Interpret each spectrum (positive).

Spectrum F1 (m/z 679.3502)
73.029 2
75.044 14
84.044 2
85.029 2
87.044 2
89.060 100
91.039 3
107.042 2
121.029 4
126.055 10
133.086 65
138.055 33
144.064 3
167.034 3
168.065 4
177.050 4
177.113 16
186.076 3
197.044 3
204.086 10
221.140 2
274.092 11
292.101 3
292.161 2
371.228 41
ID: Fragments with one fitting formula: 138.055 C7H8NO2+, 126.055 C6H8NO2+, 89.060 C4H9O2+, 75.044 C3H7O2+. Formula: undetermined. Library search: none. tR 103 s.

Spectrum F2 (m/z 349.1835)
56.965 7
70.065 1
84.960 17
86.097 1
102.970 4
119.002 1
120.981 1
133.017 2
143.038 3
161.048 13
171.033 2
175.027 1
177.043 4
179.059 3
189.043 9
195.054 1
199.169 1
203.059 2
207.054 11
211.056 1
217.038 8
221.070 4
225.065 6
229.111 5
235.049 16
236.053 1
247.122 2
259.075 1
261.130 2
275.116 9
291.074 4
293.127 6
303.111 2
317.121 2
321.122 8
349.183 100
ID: Composition C14H30NaO8+; not identified further. Another ion of the same compound would help confirm this. tR 96 s.

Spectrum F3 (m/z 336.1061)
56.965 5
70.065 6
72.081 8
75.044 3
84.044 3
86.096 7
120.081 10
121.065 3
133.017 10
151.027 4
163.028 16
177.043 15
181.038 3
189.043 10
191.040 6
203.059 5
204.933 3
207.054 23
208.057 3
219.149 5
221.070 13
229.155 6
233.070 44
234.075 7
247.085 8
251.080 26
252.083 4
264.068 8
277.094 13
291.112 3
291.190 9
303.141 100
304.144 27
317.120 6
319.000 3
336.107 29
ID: Probably not a sample metabolite as such: calcium adduct ion, CaC16H24O3S+. tR 96 s.

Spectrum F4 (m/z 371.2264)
70.065 7
72.081 3
73.029 3
86.096 3
87.044 9 C4H7O2+
87.055 5
89.060 100 C4H9O2+
95.086 3
101.060 3
103.039 19 C4H7O3+
111.044 4
114.091 5
116.071 8
129.055 6 C6H9O3+
131.070 3
133.086 58
142.086 4
147.065 7 C6H11O4+
177.112 11 C8H17O4+
185.092 3
195.076 3
196.061 5
211.025 3
229.036 10
229.155 3
327.201 5 C14H31O8+ (C2H4O lost)
341.181 3
343.105 7
ID: [M+H]+ of C16H34O9, probably Octaethylene glycol, OCCOCCOCCOCCOCCOCCOCCOCCO. tR 100 s.
Structure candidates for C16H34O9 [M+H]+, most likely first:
- Octaethylene glycol, OCCOCCOCCOCCOCCOCCOCCOCCO: 0.86
- none of these: 0.14

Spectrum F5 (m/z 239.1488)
70.065 5
84.960 3
88.953 5
89.060 100 C4H9O2+
107.070 3
120.081 6
121.065 2
133.086 36
151.097 3
173.092 2
177.112 3
195.123 4
199.027 3
217.039 6
239.148 5 C10H23O6+ precursor
ID: [M+H]+ of C10H22O6, probably pentaethylene glycol, OCCOCCOCCOCCOCCO. Likely class: Organooxygen compounds. tR 97 s.
Structure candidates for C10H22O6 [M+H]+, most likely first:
- pentaethylene glycol, OCCOCCOCCOCCOCCO: 0.82
- none of these: 0.18

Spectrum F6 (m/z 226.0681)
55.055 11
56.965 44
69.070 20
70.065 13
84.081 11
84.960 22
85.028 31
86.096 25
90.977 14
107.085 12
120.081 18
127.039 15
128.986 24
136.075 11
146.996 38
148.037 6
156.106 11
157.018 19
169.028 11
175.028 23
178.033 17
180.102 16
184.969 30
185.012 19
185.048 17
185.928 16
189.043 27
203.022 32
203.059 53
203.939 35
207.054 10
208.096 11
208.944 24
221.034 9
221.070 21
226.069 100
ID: Composition C8H13NNaO5+; not identified further. Another ion of the same compound would help confirm this. Much of the strong signal is not assigned to this ion. tR 102 s.

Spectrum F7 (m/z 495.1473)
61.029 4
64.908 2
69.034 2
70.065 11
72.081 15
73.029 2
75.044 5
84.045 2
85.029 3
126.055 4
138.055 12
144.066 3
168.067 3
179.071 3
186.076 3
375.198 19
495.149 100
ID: Fragments with one fitting formula: 144.066 C6H10NO3+, 138.055 C7H8NO2+, 126.055 C6H8NO2+, 85.029 C4H5O2+, 84.045 C4H6NO+, 75.044 C3H7O2+, 73.029 C3H5O2+, 72.081 C4H10N+, 70.065 C4H8N+, 69.034 C4H5O+, 61.029 C2H5O2+. Formula: undetermined. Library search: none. tR 100 s.

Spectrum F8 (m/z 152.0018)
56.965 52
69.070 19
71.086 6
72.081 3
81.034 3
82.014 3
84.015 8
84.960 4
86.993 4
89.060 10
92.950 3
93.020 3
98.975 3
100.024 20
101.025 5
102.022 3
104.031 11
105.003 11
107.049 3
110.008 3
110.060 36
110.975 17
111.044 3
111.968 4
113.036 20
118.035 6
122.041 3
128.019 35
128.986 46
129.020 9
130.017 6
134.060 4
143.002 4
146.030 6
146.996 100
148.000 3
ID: Likely metal adduct ion. tR 98 s.

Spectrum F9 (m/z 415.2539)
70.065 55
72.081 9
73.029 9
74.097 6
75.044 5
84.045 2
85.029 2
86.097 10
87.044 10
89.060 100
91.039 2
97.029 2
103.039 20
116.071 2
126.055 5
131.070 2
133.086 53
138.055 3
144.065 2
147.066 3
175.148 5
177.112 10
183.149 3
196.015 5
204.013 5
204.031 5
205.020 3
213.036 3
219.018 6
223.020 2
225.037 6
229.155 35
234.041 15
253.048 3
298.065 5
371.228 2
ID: Fragments with one fitting formula: 126.055 C6H8NO2+, 103.039 C4H7O3+, 89.060 C4H9O2+, 87.044 C4H7O2+, 86.097 C5H12N+, 75.044 C3H7O2+, 74.097 C4H12N+, 73.029 C3H5O2+, 72.081 C4H10N+, 70.065 C4H8N+. Formula: undetermined. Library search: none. tR 103 s.

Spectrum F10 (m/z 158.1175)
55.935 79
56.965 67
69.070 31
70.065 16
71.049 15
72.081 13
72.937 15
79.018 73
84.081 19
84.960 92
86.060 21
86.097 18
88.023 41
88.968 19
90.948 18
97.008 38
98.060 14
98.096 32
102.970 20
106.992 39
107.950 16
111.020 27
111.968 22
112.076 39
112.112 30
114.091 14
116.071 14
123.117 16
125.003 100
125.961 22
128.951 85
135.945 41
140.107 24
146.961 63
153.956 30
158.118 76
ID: Tentative composition C8H16NO2+. Much of the strong signal is not assigned to this ion. tR 101 s.

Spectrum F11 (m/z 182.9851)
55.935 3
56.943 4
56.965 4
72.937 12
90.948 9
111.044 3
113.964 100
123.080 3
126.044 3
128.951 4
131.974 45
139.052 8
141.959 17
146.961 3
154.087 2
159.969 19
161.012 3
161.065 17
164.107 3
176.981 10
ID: Likely inorganic or metal-containing ion. tR 101 s.

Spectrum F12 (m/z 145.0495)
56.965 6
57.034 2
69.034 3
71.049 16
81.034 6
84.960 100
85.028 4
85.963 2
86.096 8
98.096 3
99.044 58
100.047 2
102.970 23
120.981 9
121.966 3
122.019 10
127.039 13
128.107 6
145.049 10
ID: Tentative composition C6H9O4+. Much of the strong signal is not assigned to this ion. tR 97 s.

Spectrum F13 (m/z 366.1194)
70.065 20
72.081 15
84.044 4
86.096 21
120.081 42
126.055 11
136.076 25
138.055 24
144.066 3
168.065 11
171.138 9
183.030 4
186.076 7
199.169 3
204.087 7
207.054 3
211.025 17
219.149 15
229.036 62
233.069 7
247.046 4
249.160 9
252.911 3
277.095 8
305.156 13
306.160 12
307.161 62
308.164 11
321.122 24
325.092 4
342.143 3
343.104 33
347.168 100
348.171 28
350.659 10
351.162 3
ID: Fragments with one fitting formula: 138.055 C7H8NO2+, 136.076 C8H10NO+, 120.081 C8H10N+, 86.096 C5H12N+, 72.081 C4H10N+, 70.065 C4H8N+. Formula: undetermined. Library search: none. tR 99 s.

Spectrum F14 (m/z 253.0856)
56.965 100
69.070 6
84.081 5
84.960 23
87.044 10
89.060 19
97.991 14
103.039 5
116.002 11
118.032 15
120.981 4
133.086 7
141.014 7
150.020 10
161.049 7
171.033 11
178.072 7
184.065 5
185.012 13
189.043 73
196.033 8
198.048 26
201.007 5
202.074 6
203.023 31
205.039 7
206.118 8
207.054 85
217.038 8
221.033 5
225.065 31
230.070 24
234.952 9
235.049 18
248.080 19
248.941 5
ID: Probably not a sample metabolite as such: calcium adduct ion, CaC10H17N2O3+. tR 97 s.

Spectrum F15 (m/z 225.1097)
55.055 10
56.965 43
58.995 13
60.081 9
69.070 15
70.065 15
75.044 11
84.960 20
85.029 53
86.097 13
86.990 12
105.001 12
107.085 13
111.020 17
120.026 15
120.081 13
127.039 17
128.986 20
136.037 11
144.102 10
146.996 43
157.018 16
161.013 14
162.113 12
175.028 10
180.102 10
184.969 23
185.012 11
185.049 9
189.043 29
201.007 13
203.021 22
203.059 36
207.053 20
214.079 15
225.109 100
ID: Fragments with one fitting formula: 162.113 C7H16NO3+, 144.102 C7H14NO2+, 120.081 C8H10N+, 86.097 C5H12N+, 85.029 C4H5O2+, 75.044 C3H7O2+, 70.065 C4H8N+, 69.070 C5H9+, 60.081 C3H10N+, 55.055 C4H7+. Formula: undetermined. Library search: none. tR 97 s.

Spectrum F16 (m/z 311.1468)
56.965 7
69.070 4 C5H9+
70.065 10
71.049 4 C4H7O+
72.045 7
72.081 8
73.029 17 C3H5O2+
74.060 3
75.044 12 C3H7O2+
79.054 6 C6H7+
83.049 3
85.028 4 C4H5O2+
87.044 14 C4H7O2+
89.060 33 C4H9O2+
93.070 4 C7H9+
95.085 16 C7H11+
97.026 18 C3H6NaO2+
103.039 27 C4H7O3+
103.075 4 C5H11O2+
109.101 4
119.085 4 C9H11+
125.096 20 C8H13O+
133.086 14
136.076 4
137.096 14 C9H13O+
155.107 98 C9H15O2+
156.110 4
166.048 15
177.089 16 C9H14NaO2+
189.043 4
211.133 11 C12H19O3+
229.143 10 C12H21O4+ (C2H3NaO2 lost)
251.126 33 C12H20NaO4+ (C2H4O2 lost)
253.031 4
288.927 22
311.146 100 C14H24NaO6+ precursor
ID: Tentative composition C14H24NaO6+. This spectrum alone may not be enough to confirm it. tR 102 s.

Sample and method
Sample origin: Homo sapiens
Acquired on: Q Exactive
Study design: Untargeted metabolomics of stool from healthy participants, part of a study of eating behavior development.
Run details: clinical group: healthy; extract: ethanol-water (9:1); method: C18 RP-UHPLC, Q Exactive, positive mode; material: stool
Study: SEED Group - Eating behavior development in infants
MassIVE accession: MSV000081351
